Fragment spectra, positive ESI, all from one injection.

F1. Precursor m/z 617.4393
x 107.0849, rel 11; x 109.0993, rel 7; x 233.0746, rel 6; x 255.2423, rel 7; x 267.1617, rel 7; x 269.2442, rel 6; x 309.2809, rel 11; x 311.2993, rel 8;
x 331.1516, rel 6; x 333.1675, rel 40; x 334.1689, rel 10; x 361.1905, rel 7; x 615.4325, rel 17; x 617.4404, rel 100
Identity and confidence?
Tentative composition C35H62NaO7+. This ion alone may not settle the call. It comes off at 626 s.

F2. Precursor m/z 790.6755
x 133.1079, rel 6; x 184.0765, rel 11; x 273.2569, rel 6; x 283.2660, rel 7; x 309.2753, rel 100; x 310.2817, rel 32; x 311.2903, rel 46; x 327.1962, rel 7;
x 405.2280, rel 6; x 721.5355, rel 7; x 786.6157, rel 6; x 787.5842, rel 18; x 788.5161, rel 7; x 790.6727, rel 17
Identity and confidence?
Tentative composition C45H92NO9+. A better scan would help confirm this. Much of the strong signal is not assigned to this ion. It comes off at 628 s.

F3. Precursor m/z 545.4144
x 259.1276, rel 5; x 261.1461, rel 100, ann C14H22NaO3+; x 262.1470, rel 14; x 283.2565, rel 5; x 284.2646, rel 7; x 543.3362, rel 4; x 543.3945, rel 5; x 545.4104, rel 30, ann precursor
Annotation?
Ion C32H58NaO5+, likely [M+Na]+ of C32H58O5; structure open. A better scan would help confirm this. It comes off at 628 s.

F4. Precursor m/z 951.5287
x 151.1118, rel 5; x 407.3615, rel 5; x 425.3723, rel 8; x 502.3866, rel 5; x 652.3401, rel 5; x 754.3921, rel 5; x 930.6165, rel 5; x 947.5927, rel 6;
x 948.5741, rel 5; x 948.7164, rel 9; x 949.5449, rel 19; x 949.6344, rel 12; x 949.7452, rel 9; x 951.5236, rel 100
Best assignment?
Low-mass fragments fit 151.1118 C10H15O+. It comes off at 633 s.

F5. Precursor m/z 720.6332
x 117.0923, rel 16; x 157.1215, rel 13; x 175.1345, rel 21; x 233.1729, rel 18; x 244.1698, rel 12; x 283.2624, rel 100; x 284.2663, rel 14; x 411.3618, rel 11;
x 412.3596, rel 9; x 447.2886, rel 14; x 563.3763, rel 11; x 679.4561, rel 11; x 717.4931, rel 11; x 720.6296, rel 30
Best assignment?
Ranked ion formulas (unconfirmed): C41H86NO8+ (score 0.20, explains 39%). It comes off at 634 s.

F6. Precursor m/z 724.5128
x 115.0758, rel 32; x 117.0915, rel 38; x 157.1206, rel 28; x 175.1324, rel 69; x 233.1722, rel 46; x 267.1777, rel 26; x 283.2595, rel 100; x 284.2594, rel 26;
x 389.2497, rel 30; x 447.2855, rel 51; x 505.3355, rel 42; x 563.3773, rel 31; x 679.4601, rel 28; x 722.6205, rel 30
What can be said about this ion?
Low-mass fragments fit 117.0915 C6H13O2+, 115.0758 C6H11O2+. It comes off at 636 s.

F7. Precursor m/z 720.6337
x 115.0756, rel 10, ann C6H11O2+; x 117.0909, rel 24, ann C6H13O2+; x 157.1236, rel 15; x 175.1330, rel 30, ann C9H19O3+; x 186.1242, rel 16; x 215.1414, rel 11, ann C15H19O+; x 233.1748, rel 21, ann C12H25O4+; x 283.2633, rel 100, ann C18H35O2+;
x 284.2680, rel 17; x 447.2926, rel 13; x 679.4559, rel 11; x 717.4933, rel 20; x 718.4896, rel 15; x 720.6288, rel 38, ann precursor
What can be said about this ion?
Tentatively CCCCCCCCCCCCCCCC(=O)OCCOCCOCCOCCOCCOCCOCCCCCCCCCCCCC or a related isomer (C41H82O8, [M+NH4]+). A better scan would help confirm this. It comes off at 636 s.
Chance of each structure for C41H82O8 [M+NH4]+: CCCCCCCCCCCCCCCC(=O)OCCOCCOCCOCCOCCOCCOCCCCCCCCCCCCC, p=0.53; not listed, p=0.47

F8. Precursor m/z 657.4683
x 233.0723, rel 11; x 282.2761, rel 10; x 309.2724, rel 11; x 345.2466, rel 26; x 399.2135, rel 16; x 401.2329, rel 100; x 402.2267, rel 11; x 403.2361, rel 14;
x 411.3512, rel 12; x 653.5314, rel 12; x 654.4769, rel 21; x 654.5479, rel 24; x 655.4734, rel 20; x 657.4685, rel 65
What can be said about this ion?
Tentative composition C40H65O7+. A better scan would help confirm this. It comes off at 640 s.

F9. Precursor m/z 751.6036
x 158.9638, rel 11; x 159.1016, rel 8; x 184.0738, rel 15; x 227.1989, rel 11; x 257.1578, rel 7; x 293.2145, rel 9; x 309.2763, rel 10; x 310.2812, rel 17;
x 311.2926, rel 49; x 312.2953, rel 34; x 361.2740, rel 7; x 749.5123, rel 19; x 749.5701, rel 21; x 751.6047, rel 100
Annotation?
Low-mass fragments fit 159.1016 C8H15O3+. It comes off at 640 s.

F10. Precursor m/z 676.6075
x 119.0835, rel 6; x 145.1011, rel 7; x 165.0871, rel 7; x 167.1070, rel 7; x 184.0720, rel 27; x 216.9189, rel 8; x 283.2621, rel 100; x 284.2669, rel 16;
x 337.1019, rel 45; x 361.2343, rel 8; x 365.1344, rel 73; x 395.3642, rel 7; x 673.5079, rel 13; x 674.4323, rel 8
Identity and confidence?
Low-mass fragments fit 167.1070 C10H15O2+, 145.1011 C11H13+. It comes off at 641 s.

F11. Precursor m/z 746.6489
x 117.0942, rel 8; x 149.1024, rel 6; x 183.2078, rel 17; x 283.2613, rel 10, ann C18H35O2+; x 309.2778, rel 100, ann C20H37O2+; x 310.2809, rel 23; x 311.2950, rel 75, ann C20H39O2+; x 351.2131, rel 8;
x 376.2178, rel 7; x 463.2643, rel 9; x 725.8306, rel 7; x 743.5301, rel 17; x 744.5122, rel 9; x 744.5820, rel 7
Best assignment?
Tentative composition C43H88NO8+. This ion alone may not settle the call. It comes off at 644 s.

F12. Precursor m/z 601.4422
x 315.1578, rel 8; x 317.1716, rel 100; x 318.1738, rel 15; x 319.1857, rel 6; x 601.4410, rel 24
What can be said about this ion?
Tentative composition C37H61O6+. A better scan would help confirm this. It comes off at 647 s.

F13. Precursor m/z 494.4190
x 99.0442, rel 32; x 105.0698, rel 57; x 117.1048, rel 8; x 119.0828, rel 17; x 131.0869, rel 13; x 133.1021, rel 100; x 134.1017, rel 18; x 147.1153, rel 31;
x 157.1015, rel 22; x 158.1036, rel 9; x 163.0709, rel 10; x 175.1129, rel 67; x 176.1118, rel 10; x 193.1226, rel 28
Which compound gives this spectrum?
Tentative composition C30H56NO4+. This ion alone may not settle the call. It comes off at 647 s.

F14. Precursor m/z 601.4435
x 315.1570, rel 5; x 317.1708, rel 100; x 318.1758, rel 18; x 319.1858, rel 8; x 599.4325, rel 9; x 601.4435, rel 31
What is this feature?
Tentative composition C37H61O6+. A better scan would help confirm this. Much of the strong signal is not assigned to this ion. It comes off at 648 s.

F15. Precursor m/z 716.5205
x 115.0750, rel 15, ann C6H11O2+; x 117.0901, rel 20, ann C6H13O2+; x 125.1343, rel 13; x 157.1230, rel 19; x 175.1355, rel 35, ann C12H17N+•; x 233.1759, rel 39, ann C15H23NO+•; x 283.2619, rel 100, ann C18H35O2+; x 367.2651, rel 16;
x 407.2540, rel 11, ann C20H40O6P+; x 447.2862, rel 11, ann C23H44O6P+; x 563.3806, rel 10; x 713.5400, rel 15; x 714.4795, rel 13; x 714.5382, rel 29
What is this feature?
Tentative composition C39H75NO8P+. Likely class: Glycerophospholipids. It comes off at 649 s.

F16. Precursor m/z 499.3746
x 97.0693, rel 5; x 133.0954, rel 9; x 134.1060, rel 5; x 149.1345, rel 7; x 157.1131, rel 6; x 166.9258, rel 5; x 195.1372, rel 5, ann C12H19O2+; x 215.1052, rel 100, ann C14H15O2+;
x 219.1382, rel 5, ann C14H19O2+; x 226.9447, rel 6; x 233.1118, rel 6; x 243.1394, rel 5; x 429.3241, rel 4; x 499.3704, rel 48, ann precursor
Annotation?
Tentative composition C30H52NaO4+. A better scan would help confirm this. It comes off at 649 s.

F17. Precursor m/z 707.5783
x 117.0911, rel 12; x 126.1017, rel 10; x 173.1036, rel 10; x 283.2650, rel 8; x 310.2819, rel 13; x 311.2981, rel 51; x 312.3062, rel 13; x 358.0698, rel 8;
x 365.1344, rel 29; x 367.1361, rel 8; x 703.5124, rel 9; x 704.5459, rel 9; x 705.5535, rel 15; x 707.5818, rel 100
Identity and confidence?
Low-mass fragments fit 126.1017 C6H12N3+, 117.0911 C6H13O2+. It comes off at 651 s.

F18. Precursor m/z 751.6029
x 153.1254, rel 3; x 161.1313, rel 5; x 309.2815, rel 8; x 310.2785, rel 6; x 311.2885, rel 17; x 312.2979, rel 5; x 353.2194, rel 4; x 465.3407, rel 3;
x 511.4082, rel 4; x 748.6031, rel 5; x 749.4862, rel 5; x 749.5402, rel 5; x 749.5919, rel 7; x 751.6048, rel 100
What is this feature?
Low-mass fragments fit 161.1313 C12H17+. It comes off at 657 s.

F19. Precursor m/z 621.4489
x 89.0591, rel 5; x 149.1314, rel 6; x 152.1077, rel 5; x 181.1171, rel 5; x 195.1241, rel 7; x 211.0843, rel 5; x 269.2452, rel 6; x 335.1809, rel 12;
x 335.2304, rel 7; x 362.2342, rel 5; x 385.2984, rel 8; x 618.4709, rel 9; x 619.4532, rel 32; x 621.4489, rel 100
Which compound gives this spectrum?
Tentative composition C38H62NaO5+. This ion alone may not settle the call. It comes off at 657 s.

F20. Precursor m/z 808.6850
x 283.2614, rel 100, ann C18H35O2+; x 284.2651, rel 21; x 307.2633, rel 12, ann C20H35O2+; x 808.6895, rel 10, ann precursor
What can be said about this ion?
Likely CCCCCCCCCCCCCCCC(=O)OCCOCCOCCOCCOCCOCCOCCOCCOCCCCCCCCCCCCC or a close isomer (C45H90O10, [M+NH4]+). It comes off at 658 s.
Chance of each structure for C45H90O10 [M+NH4]+: CCCCCCCCCCCCCCCC(=O)OCCOCCOCCOCCOCCOCCOCCOCCOCCCCCCCCCCCCC, p=0.71; not listed, p=0.29

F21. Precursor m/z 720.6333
x 117.0919, rel 22; x 157.1206, rel 13; x 175.1324, rel 34, ann C9H19O3+; x 186.1221, rel 10; x 233.1735, rel 24, ann C12H25O4+; x 283.2620, rel 100, ann C18H35O2+; x 284.2661, rel 20; x 291.2184, rel 11, ann C18H29NO2+•;
x 447.2900, rel 19; x 505.3328, rel 15; x 563.3775, rel 15; x 621.4131, rel 13; x 679.4614, rel 12; x 720.6322, rel 36, ann precursor
What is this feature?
Tentatively CCCCCCCCCCCCCCCC(=O)OCCOCCOCCOCCOCCOCCOCCCCCCCCCCCCC or a related isomer (C41H82O8, [M+NH4]+). A better scan would help confirm this. It comes off at 659 s.
Chance of each structure for C41H82O8 [M+NH4]+: CCCCCCCCCCCCCCCC(=O)OCCOCCOCCOCCOCCOCCOCCCCCCCCCCCCC, p=0.59; not listed, p=0.41

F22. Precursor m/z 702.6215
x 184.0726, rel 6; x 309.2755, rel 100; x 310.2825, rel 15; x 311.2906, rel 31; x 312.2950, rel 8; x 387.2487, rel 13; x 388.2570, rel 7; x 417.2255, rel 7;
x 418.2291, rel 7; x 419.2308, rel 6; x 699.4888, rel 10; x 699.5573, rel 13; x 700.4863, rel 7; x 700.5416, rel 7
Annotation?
Tentative composition C41H84NO7+. This ion alone may not settle the call. Much of the strong signal is not assigned to this ion. It comes off at 660 s.

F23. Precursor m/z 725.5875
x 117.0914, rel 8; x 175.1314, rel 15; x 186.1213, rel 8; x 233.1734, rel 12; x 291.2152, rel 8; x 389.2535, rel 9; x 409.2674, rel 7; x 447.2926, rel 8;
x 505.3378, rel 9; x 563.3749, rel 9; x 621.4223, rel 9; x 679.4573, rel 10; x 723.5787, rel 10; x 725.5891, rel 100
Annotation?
Tentative composition C41H82NaO8+. This ion alone may not settle the call. It comes off at 660 s.

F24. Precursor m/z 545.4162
x 119.0844, rel 6, ann C9H11+; x 133.0997, rel 8; x 199.1145, rel 6; x 199.1653, rel 10; x 233.1154, rel 75, ann C14H17O3+; x 234.1172, rel 14; x 235.1278, rel 7; x 251.1227, rel 12;
x 261.1506, rel 27; x 263.1600, rel 6, ann C14H24NaO3+; x 283.2571, rel 6; x 543.4004, rel 6; x 543.4338, rel 6; x 545.4191, rel 100, ann precursor
Identity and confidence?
Ion C32H58NaO5+, likely [M+Na]+ of C32H58O5; structure open. A better scan would help confirm this. It comes off at 662 s.

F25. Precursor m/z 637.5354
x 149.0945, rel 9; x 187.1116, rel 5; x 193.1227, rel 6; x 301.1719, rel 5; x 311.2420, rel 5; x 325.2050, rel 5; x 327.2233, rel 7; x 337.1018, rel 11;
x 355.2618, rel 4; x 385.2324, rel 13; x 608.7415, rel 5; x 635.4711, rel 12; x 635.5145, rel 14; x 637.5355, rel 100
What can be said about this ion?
Tentative composition C39H73O6+. A better scan would help confirm this. It comes off at 664 s.

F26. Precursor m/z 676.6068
x 184.0731, rel 5; x 283.2618, rel 100, ann C18H35O2+; x 284.2661, rel 17; x 307.2601, rel 5; x 337.1054, rel 6; x 365.1318, rel 24
Best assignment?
Tentatively CCCCCCCCCCCCCCCC(=O)OCCOCCOCCOCCOCCOCCCCCCCCCCCCC or a related isomer (C39H78O7, [M+NH4]+). It comes off at 665 s.
Chance of each structure for C39H78O7 [M+NH4]+: CCCCCCCCCCCCCCCC(=O)OCCOCCOCCOCCOCCOCCCCCCCCCCCCC, p=0.70; not listed, p=0.30

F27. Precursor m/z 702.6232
x 184.0712, rel 6; x 241.2101, rel 4; x 309.2780, rel 100, ann C20H37O2+; x 310.2830, rel 27; x 311.2963, rel 18; x 312.2897, rel 5; x 387.2427, rel 4; x 417.2266, rel 6;
x 419.2395, rel 8; x 699.4736, rel 8; x 699.5588, rel 7; x 700.5529, rel 4
What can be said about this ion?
Tentative composition C41H84NO7+. It comes off at 665 s.

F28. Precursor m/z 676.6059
x 184.0718, rel 4; x 283.2615, rel 100, ann C18H35O2+; x 284.2646, rel 18; x 307.2626, rel 6, ann C20H35O2+; x 337.1067, rel 5; x 365.1326, rel 13
Annotation?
Likely CCCCCCCCCCCCCCCC(=O)OCCOCCOCCOCCOCCOCCCCCCCCCCCCC or a close isomer (C39H78O7, [M+NH4]+). It comes off at 666 s.
Chance of each structure for C39H78O7 [M+NH4]+: CCCCCCCCCCCCCCCC(=O)OCCOCCOCCOCCOCCOCCCCCCCCCCCCC, p=0.72; not listed, p=0.28

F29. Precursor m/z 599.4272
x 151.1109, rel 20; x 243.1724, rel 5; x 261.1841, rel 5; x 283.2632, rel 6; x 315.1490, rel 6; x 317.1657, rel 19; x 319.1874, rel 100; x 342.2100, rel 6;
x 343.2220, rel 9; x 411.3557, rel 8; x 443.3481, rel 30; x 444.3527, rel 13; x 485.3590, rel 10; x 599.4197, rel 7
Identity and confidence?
Tentative composition C37H59O6+. A better scan would help confirm this. It comes off at 668 s.

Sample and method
Source: Homo sapiens
MS platform: maXis
Study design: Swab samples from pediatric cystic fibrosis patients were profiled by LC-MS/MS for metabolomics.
Clinical group: pediatric cystic fibrosis
Method: maXis LC-MS/MS
Dataset: Pediatric CF samples
Repository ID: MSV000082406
